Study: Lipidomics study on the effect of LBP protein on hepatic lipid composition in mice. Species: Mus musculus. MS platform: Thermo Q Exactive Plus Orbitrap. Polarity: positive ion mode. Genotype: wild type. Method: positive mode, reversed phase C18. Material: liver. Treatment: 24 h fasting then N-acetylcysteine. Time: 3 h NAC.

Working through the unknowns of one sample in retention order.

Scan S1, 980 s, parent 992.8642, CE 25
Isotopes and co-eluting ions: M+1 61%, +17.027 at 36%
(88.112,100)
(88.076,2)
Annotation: Ion formula probably C64H114NO6+.

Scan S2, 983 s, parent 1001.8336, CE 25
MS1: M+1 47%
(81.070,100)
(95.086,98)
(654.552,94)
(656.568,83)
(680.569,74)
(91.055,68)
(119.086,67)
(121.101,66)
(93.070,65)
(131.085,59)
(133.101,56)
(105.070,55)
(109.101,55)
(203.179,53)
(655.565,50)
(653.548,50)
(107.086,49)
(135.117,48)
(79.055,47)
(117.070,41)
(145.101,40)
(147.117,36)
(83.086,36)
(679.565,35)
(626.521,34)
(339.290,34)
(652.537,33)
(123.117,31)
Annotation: Ion formula probably C65H110NO6+.

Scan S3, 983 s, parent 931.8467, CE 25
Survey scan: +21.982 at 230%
(88.112,100) [C5H14N+]
(311.236,43)
(603.534,43)
(102.128,24) [C6H16N+]
(293.226,19) [C22H29+]
(95.086,16) [C7H11+]
(85.102,15) [C6H13+]
(81.070,15) [C6H9+]
(341.304,13) [C21H41O3+]
(647.502,10)
(89.116,10)
(109.101,10) [C8H13+]
(269.225,10)
(586.527,10)
(121.101,9) [C9H13+]
(133.101,7) [C10H13+]
(610.528,7)
(227.179,7)
(175.148,7) [C13H19+]
(213.163,7) [C16H21+]
(119.086,7) [C9H11+]
(203.179,6) [C15H23+]
(651.530,6) [C38H71N2O6+]
(93.070,6) [C7H9+]
(131.085,6) [C10H11+]
(135.117,6) [C10H15+]
(83.086,6) [C6H11+]
(649.518,6) [C38H69N2O6+]
Annotation: Ion formula probably C58H111N2O6+. Another ion of the same compound would help confirm this.

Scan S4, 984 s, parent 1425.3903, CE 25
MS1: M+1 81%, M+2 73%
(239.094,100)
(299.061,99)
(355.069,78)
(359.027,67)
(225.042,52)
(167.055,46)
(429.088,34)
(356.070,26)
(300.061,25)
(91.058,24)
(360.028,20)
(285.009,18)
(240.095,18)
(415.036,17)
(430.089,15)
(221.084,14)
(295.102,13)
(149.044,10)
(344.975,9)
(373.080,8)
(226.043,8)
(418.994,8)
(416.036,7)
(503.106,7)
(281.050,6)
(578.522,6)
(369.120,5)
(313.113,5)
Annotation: Likely siloxane background ion.

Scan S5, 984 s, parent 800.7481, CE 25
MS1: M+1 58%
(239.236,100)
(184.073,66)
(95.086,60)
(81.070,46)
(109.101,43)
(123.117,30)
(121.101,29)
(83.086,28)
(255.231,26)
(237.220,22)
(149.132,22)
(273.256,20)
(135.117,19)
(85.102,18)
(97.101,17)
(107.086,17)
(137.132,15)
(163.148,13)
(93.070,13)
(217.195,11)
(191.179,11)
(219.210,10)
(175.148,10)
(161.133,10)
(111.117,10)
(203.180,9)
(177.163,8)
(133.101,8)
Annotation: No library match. No confident formula. Fragments with one fitting formula: 163.148 C12H19+, 161.133 C12H17+, 149.132 C11H17+, 137.132 C10H17+, 135.117 C10H15+, 123.117 C9H15+, 121.101 C9H13+, 111.117 C8H15+, 109.101 C8H13+, 107.086 C8H11+, 97.101 C7H13+, 95.086 C7H11+, 93.070 C7H9+, 85.102 C6H13+, 83.086 C6H11+, 81.070 C6H9+.

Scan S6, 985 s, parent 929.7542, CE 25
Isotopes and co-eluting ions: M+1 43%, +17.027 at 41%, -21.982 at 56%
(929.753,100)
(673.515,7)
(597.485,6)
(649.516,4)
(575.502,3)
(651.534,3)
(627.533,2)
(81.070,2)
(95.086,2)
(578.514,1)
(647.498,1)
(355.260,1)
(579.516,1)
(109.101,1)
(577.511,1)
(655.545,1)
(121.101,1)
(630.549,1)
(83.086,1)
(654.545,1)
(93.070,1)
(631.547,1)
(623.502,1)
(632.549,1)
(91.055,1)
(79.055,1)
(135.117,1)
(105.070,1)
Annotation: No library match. No confident formula. Fragments with one fitting formula: 135.117 C10H15+, 121.101 C9H13+, 109.101 C8H13+, 105.070 C8H9+, 95.086 C7H11+, 93.070 C7H9+, 91.055 C7H7+, 83.086 C6H11+, 81.070 C6H9+, 79.055 C6H7+.

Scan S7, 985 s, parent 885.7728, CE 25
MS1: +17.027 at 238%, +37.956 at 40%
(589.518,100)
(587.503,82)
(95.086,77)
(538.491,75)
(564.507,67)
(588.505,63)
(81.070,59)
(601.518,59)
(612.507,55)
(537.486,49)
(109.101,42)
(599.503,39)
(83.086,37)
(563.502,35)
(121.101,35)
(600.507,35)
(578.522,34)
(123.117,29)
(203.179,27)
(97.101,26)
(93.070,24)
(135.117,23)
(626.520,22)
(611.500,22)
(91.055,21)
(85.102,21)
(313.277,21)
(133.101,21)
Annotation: Ion formula C56H102NO6+; adduct and structure open. The selected precursor is its M+1 isotope peak.

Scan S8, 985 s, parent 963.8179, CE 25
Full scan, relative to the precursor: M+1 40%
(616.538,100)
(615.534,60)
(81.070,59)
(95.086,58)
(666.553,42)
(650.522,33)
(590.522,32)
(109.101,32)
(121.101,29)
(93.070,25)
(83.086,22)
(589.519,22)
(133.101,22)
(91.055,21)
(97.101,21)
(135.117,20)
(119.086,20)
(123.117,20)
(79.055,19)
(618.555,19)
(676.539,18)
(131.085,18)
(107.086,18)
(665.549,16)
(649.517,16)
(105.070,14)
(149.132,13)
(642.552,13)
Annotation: Ion formula C62H108NO6+; adduct and structure open. The selected precursor is its M+1 isotope peak.

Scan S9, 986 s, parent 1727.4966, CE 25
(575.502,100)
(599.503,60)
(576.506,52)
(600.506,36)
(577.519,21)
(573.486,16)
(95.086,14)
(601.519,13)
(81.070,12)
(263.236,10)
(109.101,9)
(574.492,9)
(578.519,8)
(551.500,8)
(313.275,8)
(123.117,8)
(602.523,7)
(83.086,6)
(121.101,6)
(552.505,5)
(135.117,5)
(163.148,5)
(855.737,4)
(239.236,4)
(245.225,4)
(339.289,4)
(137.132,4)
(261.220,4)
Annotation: Ion formula C110H200NO12+; adduct and structure open. Another ion of the same compound would help confirm this. Much of the strong signal is not assigned to this ion.

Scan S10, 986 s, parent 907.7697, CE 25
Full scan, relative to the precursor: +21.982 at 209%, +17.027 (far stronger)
(907.773,100) [C59H103O6+ (precursor)]
(313.248,73)
(577.516,51)
(651.534,39) [C43H71O4+]
(625.518,32) [C41H69O4+]
(95.086,31) [C7H11+]
(315.267,30)
(339.289,26) [C21H39O3+]
(81.070,26) [C6H9+]
(287.236,25) [C20H31O+]
(201.163,21) [C15H21+]
(575.503,20) [C37H67O4+]
(109.101,19) [C8H13+]
(203.179,19) [C15H23+]
(295.241,18)
(121.101,17) [C9H13+]
(215.179,16) [C16H23+]
(135.117,15) [C10H15+]
(83.086,15) [C6H11+]
(369.278,14)
(603.534,14) [C39H71O4+]
(269.226,13)
(131.085,11) [C10H11+]
(133.101,11) [C10H13+]
(173.132,11) [C13H17+]
(123.117,11) [C9H15+]
(97.101,10) [C7H13+]
(187.148,10) [C14H19+]
Annotation: Ion formula probably C59H103O6+. Class: Glycerolipids.

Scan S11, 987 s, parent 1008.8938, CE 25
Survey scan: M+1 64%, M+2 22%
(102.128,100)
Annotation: Ion formula probably C65H118NO6+. This scan alone may not settle the call.

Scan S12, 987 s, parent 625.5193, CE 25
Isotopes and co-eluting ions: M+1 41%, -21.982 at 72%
(625.518,100) [C41H69O4+ (precursor)]
(339.288,39)
(95.086,25) [C7H11+]
(81.070,21) [C6H9+]
(109.101,13) [C8H13+]
(93.070,13) [C7H9+]
(91.055,12) [C7H7+]
(121.101,12) [C9H13+]
(83.086,12) [C6H11+]
(119.086,11) [C9H11+]
(105.070,10) [C8H9+]
(133.101,10) [C10H13+]
(131.085,10) [C10H11+]
(79.055,10) [C6H7+]
(135.117,9) [C10H15+]
(107.086,9) [C8H11+]
(97.101,8) [C7H13+]
(123.117,7) [C9H15+]
(203.179,7) [C15H23+]
(117.070,6) [C9H9+]
(337.273,6)
(145.101,6) [C11H13+]
(85.102,6) [C6H13+]
(265.252,5)
(147.117,5) [C11H15+]
(149.132,4) [C11H17+]
(269.226,4)
(159.116,4) [C12H15+]
Annotation: Ion formula C41H69O4+; adduct and structure open.

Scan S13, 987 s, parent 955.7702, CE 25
(955.770,100) [C61H104NaO6+ (precursor)]
(673.515,7)
(75.100,4)
(651.534,3)
(675.536,2)
(625.518,2)
(81.070,2) [C6H9+]
(623.505,2)
(603.533,2)
(95.086,2) [C7H11+]
(699.528,2)
(655.552,2)
(653.544,2)
(264.268,1)
(654.541,1)
(606.542,1)
(238.929,1)
(109.101,1) [C8H13+]
(135.117,1) [C10H15+]
(597.484,1) [C37H66NaO4+]
(121.101,1) [C9H13+]
(83.086,1) [C6H11+]
(656.553,1)
(301.217,1) [C20H29O2+]
(601.519,1)
(605.539,1)
(93.070,1) [C7H9+]
(91.054,1) [C7H7+]
Annotation: Ion formula C61H104NaO6+; adduct and structure open. The spectrum may be mixed.

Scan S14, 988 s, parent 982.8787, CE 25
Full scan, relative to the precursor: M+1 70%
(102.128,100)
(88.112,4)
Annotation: Ion formula probably C63H116NO6+.

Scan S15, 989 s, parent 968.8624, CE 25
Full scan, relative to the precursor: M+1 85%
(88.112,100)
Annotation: Ion formula probably C62H114NO6+.

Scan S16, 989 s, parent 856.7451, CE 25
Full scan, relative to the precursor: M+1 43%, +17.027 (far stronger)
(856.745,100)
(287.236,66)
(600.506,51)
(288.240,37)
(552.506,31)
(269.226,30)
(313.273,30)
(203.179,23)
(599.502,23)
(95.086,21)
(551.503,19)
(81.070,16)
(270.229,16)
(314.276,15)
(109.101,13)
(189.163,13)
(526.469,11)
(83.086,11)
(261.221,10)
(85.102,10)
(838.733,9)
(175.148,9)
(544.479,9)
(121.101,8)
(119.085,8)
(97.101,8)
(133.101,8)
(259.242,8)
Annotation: Ion formula C55H99O6+; adduct and structure open. The selected precursor is its M+1 isotope peak.

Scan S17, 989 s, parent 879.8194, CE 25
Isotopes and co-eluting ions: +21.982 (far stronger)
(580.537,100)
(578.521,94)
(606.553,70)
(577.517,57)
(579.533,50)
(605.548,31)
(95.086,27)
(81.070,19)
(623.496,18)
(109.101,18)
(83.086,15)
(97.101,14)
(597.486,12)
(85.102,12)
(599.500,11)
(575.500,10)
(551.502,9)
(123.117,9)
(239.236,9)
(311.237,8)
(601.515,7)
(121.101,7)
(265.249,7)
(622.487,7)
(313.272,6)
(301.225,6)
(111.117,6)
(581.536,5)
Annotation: Ion formula probably C55H108NO6+. The selected precursor is its M+1 isotope peak.

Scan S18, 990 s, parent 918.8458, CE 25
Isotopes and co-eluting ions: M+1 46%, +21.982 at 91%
(88.112,100)
(575.502,19) [C37H67O4+]
(577.517,6)
(603.534,5) [C39H71O4+]
(601.519,4)
(95.086,3)
(81.070,3)
(645.546,3)
(109.101,2)
Annotation: Ion formula probably C58H112NO6+.

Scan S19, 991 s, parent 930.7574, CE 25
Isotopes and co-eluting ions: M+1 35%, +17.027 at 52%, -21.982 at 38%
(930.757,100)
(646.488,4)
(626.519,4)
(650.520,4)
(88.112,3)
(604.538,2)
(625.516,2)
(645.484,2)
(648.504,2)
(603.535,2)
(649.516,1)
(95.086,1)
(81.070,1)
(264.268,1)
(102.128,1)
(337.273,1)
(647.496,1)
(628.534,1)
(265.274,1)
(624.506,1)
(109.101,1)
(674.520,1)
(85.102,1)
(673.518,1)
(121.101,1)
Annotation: Ion formula probably C59H102NaO6+. The selected precursor is its M+1 isotope peak.
